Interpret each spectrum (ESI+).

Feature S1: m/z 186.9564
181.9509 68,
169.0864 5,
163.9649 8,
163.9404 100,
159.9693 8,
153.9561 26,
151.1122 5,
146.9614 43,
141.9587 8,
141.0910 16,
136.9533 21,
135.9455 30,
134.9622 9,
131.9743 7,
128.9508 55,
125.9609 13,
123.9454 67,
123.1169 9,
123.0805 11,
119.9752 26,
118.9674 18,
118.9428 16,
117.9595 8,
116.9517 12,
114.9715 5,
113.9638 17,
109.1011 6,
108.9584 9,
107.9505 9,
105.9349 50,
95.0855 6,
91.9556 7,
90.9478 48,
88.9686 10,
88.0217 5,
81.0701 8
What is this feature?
Reads as inorganic or metal-containing ion. Retention time: 6.9 min.

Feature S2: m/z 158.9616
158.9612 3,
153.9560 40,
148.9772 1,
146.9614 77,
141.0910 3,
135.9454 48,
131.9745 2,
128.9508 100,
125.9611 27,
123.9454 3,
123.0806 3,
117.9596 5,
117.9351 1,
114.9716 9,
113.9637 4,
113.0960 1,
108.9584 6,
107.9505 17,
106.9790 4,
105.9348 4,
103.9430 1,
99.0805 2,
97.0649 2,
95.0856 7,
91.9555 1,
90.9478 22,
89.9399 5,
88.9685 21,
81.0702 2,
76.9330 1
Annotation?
Reads as inorganic or metal-containing ion. Retention time: 7.1 min.

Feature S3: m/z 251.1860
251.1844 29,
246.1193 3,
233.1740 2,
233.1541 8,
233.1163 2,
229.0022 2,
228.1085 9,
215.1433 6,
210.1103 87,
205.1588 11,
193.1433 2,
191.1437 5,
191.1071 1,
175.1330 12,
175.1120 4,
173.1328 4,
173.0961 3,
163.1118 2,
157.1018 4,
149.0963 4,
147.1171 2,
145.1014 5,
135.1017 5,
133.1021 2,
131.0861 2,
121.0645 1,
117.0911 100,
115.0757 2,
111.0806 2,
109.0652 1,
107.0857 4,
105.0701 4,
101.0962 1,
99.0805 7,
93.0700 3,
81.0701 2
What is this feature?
Best ion formula, uncertain: C12H27O5+. Retention time: 7.2 min.
Peak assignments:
- 251.1844 = precursor
- 175.1330 = C9H19O3+ loss of C3H8O2
- 135.1017 = C6H15O3+
- 117.0911 = C6H13O2+
- 105.0701 = C8H9+
- 99.0805 = C6H11O+

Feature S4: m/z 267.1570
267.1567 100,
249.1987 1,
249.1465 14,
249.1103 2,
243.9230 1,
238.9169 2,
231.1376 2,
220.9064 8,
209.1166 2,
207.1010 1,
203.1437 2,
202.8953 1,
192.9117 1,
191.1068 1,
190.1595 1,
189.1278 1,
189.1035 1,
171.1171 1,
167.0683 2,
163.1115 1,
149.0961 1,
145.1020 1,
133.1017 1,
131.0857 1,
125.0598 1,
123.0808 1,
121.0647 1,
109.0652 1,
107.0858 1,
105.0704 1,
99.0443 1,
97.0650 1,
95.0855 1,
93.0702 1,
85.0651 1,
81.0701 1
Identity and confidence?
Neutral losses: H2O to 249.1465. Low-mass fragments fit 99.0443 C5H7O2+, 95.0855 C7H11+, 81.0701 C6H9+. Retention time: 7.0 min.

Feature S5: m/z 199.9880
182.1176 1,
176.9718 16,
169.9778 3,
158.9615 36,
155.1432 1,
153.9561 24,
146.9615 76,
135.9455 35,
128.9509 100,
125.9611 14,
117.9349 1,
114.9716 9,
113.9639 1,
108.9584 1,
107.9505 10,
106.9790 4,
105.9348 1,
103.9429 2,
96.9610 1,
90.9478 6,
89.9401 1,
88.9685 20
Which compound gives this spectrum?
Reads as inorganic or metal-containing ion. Retention time: 7.2 min.

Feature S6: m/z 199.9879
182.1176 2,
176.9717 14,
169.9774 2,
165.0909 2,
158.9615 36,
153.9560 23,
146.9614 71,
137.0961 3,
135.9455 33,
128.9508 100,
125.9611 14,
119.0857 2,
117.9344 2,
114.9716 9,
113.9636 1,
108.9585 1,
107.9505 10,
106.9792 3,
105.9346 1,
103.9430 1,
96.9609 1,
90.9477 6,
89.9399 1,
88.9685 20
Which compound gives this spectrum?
Reads as inorganic or metal-containing ion. Retention time: 7.0 min.

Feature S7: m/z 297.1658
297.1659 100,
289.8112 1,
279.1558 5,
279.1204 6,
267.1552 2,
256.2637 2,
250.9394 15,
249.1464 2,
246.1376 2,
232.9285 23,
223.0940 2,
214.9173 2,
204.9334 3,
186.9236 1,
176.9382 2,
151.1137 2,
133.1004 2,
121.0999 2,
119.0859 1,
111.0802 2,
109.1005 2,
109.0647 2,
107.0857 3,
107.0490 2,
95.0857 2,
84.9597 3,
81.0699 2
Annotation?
Best ion formula, uncertain: C14H26NaO5+. Retention time: 7.0 min.

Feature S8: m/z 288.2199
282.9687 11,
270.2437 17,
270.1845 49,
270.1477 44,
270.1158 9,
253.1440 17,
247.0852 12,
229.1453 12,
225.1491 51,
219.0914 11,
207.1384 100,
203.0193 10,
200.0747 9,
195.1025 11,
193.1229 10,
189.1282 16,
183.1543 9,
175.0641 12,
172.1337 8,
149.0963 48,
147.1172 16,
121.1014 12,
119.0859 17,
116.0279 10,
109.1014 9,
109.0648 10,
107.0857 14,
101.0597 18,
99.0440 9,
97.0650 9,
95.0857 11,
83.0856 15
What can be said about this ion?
Neutral losses: C3H9N to 229.1453. Low-mass fragments fit 109.1014 C8H13+, 95.0857 C7H11+, 83.0856 C6H11+. Retention time: 7.3 min.

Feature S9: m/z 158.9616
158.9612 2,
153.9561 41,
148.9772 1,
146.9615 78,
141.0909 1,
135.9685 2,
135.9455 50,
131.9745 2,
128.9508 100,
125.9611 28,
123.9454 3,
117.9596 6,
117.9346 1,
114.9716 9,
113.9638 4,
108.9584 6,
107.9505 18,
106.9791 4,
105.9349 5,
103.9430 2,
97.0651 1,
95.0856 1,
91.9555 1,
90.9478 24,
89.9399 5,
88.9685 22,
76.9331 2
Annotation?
Reads as inorganic or metal-containing ion. Retention time: 7.3 min.

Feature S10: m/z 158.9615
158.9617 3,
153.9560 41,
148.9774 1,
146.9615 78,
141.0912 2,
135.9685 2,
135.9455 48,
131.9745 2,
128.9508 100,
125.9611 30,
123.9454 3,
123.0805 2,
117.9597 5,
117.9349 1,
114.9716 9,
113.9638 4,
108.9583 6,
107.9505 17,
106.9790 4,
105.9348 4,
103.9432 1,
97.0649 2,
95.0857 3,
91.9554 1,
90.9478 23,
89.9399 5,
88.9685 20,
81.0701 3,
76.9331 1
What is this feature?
Reads as inorganic or metal-containing ion. Retention time: 7.2 min.

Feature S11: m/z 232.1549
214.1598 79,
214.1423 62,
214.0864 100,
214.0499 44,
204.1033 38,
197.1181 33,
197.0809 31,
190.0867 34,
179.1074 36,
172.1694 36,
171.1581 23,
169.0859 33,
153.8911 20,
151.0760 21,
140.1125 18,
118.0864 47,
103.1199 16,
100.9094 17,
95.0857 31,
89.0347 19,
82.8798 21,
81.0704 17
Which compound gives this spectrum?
Best ion formula, uncertain: C11H22NO4+. A better scan would help confirm this. Retention time: 7.3 min.

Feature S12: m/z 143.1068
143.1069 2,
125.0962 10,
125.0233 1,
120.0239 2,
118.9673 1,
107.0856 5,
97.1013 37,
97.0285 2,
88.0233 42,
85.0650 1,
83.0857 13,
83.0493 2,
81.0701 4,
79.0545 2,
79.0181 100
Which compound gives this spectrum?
Likely formula C8H14O2 ([M+H]+, ion C8H15O2+). Much of the strong signal is not assigned to this ion. Retention time: 7.3 min.

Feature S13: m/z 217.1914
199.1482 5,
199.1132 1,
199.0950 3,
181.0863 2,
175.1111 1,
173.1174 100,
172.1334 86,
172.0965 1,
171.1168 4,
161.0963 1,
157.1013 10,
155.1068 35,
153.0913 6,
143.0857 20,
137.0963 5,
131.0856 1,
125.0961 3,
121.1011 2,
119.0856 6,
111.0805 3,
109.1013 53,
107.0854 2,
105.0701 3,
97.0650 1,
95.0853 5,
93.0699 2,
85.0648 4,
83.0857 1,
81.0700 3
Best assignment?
The ion at 109.1013 would be the monomer if this is a proton-bound dimer. Neutral losses: C2H7N to 172.1334. Low-mass fragments fit 109.1013 C8H13+. Retention time: 7.3 min.

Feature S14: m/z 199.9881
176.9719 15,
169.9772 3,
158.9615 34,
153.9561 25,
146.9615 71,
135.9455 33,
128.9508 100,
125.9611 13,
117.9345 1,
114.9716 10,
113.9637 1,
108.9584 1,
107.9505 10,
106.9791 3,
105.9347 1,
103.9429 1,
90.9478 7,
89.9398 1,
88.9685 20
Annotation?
Reads as inorganic or metal-containing ion. Retention time: 7.3 min.

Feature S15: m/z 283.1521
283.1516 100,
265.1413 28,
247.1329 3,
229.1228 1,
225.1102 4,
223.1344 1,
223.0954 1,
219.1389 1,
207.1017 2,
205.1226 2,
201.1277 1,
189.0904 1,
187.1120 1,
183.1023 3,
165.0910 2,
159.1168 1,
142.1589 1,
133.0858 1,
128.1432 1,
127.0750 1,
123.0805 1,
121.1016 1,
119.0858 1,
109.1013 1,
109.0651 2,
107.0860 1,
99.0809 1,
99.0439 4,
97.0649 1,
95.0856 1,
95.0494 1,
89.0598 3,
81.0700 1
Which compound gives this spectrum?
Best ion formula, uncertain: C13H24NaO5+. A better scan would help confirm this. Retention time: 7.0 min.
Peak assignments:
- 283.1516 = precursor
- 265.1413 = C13H22NaO4+ loss of H2O
- 225.1102 = C10H18NaO4+ loss of C3H6O
- 205.1226 = C13H17O2+ loss of H7NaO3
- 183.1023 = C10H15O3+
- 165.0910 = C10H13O2+
- 133.0858 = C6H13O3+
- 109.0651 = C7H9O+
- 99.0809 = C6H11O+
- 99.0439 = C5H7O2+
- 95.0856 = C7H11+
- 95.0494 = C6H7O+
- 89.0598 = C4H9O2+

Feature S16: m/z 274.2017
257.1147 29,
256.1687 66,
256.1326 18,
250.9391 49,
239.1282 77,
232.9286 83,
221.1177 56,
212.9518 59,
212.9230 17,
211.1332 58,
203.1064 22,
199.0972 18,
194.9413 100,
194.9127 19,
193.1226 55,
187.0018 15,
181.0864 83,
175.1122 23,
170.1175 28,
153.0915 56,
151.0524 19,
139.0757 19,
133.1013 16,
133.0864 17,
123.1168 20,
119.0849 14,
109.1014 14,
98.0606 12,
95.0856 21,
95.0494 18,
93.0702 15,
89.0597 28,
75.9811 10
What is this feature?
Best ion formula, uncertain: C14H28NO4+. This spectrum alone may not be enough to confirm it. Retention time: 7.1 min.
